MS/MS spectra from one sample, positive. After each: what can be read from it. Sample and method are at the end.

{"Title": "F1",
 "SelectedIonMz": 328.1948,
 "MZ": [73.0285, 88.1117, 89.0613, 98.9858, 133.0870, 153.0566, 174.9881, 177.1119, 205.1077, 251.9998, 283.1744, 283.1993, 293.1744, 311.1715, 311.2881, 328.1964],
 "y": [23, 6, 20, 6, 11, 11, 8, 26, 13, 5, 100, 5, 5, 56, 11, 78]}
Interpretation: Peaks explained: 311.1715 C13H27O8+, 283.1744 C12H27O7+. [M+NH4]+ of C13H26O8; a weak lead is O=COCCOCCOCCOCCOCCOCCO or something close to it. (p = 0.52). Eluted at 8.8 min.
Chance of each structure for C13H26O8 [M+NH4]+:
- O=COCCOCCOCCOCCOCCOCCO 0.40
- something else 0.60

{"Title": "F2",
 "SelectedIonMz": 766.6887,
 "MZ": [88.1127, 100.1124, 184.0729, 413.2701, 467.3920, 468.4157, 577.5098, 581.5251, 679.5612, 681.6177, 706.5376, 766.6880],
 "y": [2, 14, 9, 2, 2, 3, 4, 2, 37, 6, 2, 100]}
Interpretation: Tentative composition C47H92NO6+. This spectrum alone may not be enough to confirm it. Eluted at 9.1 min.

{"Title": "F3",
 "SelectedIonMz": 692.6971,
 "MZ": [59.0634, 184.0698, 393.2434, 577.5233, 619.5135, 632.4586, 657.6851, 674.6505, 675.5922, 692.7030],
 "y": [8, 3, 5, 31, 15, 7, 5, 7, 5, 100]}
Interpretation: Reads as inorganic or metal-containing ion. (p = 0.65). Eluted at 8.9 min.

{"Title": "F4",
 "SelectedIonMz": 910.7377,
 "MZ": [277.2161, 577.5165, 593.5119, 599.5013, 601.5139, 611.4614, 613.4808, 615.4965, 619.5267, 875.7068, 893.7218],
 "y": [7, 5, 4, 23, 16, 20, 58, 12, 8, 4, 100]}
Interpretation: Tentative composition C55H101NNaO7+. This ion alone may not settle the call. (p = 0.68). Eluted at 9.0 min.

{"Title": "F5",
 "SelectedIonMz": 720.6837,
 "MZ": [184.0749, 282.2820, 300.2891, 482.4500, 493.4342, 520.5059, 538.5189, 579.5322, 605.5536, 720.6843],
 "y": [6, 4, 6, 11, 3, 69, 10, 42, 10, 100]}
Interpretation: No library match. Candidate ion formulas, none certain: C46H90NO4+ 0.80. If C46H90NO4+: assigned ions: 605.5536 C39H73O4+, 579.5322 C37H71O4+, 538.5189 C34H68NO3+, 520.5059 C34H66NO2+. Eluted at 9.2 min.

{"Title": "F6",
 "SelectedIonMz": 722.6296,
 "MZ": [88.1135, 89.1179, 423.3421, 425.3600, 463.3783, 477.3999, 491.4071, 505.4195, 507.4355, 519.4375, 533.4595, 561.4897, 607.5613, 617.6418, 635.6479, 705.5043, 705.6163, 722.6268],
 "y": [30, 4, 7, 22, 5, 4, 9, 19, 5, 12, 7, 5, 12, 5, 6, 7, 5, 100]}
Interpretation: Peaks explained: 533.4595 C34H61O4+, 491.4071 C31H55O4+, 463.3783 C29H51O4+, 425.3600 C26H49O4+. Tentative composition C44H84NO6+. Eluted at 8.9 min.

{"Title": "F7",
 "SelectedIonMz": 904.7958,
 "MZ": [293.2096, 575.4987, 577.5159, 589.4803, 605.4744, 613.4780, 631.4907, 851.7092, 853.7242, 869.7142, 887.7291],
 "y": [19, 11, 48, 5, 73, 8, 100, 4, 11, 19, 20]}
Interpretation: Assigned ions: 605.4744 C37H65O6+, 577.5159 C37H69O4+. Tentative composition C56H106NO7+. Eluted at 8.9 min.

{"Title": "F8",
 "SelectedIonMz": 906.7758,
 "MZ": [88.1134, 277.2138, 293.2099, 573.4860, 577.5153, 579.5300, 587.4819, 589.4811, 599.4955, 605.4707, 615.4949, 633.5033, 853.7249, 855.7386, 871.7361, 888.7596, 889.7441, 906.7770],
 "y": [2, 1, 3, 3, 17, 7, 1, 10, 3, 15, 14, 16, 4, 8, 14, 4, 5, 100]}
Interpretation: Composition C55H104NO8+; not identified further. This scan alone may not settle the call. Eluted at 9.2 min.

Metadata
Source: Homo sapiens
This injection: method: QTOF positive mode; treatment: before acute exercise; material: subcutaneous adipose tissue
Data set: Metabolomics Workbench ST000777 - GNPS - Metabolic Adaptations to Chronic and Acute Exercise in Overweight Adults (ATX-Study) preliminary data
